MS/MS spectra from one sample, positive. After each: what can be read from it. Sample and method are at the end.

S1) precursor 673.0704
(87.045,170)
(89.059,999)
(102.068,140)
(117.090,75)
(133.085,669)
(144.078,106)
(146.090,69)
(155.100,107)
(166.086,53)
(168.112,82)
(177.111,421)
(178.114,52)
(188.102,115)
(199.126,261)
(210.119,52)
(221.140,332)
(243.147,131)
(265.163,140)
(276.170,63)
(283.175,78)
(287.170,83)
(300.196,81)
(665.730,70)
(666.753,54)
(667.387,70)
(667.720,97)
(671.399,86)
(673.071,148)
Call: Low-mass fragments fit 168.112 C8H14N3O+, 166.086 C9H12NO2+. Retention 249 s.

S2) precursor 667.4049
(80.055,69)
(87.043,134) C4H7O2+
(89.059,759) C4H9O2+
(102.067,127)
(117.092,103)
(124.080,238)
(133.086,621)
(146.094,115)
(155.099,326)
(168.106,143)
(175.096,80) C8H15O4+
(177.112,999)
(178.115,67)
(188.102,73)
(190.120,105)
(199.125,283)
(208.133,71)
(210.115,67)
(221.138,433)
(232.130,79)
(243.149,143)
(254.142,66)
(265.166,197)
(287.179,99) C22H23+
(298.171,57)
(309.189,87) C14H29O7+
(320.182,58)
(441.277,68)
Call: Best ion formula, uncertain: C36H59O11+. This ion alone may not settle the call. (p = 0.54). Retention 250 s.

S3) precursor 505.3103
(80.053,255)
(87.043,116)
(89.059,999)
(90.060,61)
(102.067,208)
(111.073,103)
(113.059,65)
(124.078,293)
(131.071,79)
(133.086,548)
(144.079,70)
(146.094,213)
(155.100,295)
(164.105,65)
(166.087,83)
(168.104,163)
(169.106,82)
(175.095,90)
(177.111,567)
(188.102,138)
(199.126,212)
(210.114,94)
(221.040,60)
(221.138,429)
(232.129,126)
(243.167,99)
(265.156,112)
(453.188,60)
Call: Low-mass fragments fit 113.059 C6H9O2+, 89.059 C4H9O2+, 87.043 C4H7O2+. Possible markers: 89.059 (polyethylene glycol unit). Retention 250 s.

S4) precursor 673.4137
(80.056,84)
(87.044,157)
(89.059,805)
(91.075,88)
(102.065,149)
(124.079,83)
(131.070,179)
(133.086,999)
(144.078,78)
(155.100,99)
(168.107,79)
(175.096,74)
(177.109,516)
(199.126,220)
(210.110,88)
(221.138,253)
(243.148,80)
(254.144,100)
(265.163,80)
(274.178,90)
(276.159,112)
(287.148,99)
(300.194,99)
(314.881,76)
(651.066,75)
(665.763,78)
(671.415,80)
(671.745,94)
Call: Low-mass fragments fit 131.070 C6H11O3+, 102.065 C3H8N3O+, 91.075 C4H11O2+, 89.059 C4H9O2+, 87.044 C4H7O2+. Possible markers: 89.059 (polyethylene glycol unit). Retention 250 s.

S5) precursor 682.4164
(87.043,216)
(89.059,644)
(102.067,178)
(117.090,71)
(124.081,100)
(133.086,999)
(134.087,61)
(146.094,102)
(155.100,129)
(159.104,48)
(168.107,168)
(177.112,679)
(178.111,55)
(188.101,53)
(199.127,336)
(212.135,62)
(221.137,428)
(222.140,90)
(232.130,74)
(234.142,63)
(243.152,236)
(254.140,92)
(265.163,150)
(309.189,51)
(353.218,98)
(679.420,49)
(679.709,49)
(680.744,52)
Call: Low-mass fragments fit 89.059 C4H9O2+, 87.043 C4H7O2+. Possible markers: 89.059 (polyethylene glycol unit). Retention 250 s.

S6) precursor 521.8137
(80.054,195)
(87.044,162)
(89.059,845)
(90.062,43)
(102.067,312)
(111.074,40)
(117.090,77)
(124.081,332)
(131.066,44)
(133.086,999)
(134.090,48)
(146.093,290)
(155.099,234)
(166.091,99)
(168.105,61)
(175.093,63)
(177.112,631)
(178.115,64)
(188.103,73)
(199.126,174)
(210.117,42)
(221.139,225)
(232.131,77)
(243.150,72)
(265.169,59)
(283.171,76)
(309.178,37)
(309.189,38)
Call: Low-mass fragments fit 89.059 C4H9O2+, 87.044 C4H7O2+. Possible markers: 89.059 (polyethylene glycol unit). Retention 251 s.

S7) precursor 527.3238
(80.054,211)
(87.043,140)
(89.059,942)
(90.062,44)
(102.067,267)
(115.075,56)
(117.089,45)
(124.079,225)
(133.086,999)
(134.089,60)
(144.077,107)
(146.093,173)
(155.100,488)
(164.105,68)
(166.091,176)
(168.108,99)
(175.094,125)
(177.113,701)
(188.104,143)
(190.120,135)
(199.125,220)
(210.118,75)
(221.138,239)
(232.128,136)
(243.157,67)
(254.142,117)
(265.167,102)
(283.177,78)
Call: Low-mass fragments fit 115.075 C6H11O2+, 89.059 C4H9O2+, 87.043 C4H7O2+. Possible markers: 89.059 (polyethylene glycol unit). Retention 251 s.

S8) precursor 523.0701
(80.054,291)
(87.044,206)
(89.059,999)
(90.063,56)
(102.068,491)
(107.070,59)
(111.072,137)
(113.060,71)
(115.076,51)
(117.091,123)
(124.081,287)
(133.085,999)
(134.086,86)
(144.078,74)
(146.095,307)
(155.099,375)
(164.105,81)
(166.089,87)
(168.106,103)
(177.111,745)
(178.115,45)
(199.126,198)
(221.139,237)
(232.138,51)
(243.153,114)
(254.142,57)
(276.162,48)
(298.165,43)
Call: Low-mass fragments fit 117.091 C6H13O2+, 107.070 C4H11O3+, 89.059 C4H9O2+, 87.044 C4H7O2+. Possible markers: 89.059 (polyethylene glycol unit). Retention 251 s.

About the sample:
Species: Homo sapiens
Mass spectrometer: maXis
Study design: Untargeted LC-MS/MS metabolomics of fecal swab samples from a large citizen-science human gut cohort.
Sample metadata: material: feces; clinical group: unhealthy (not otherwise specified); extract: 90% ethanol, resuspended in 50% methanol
Project: AmericanGut3K dataset
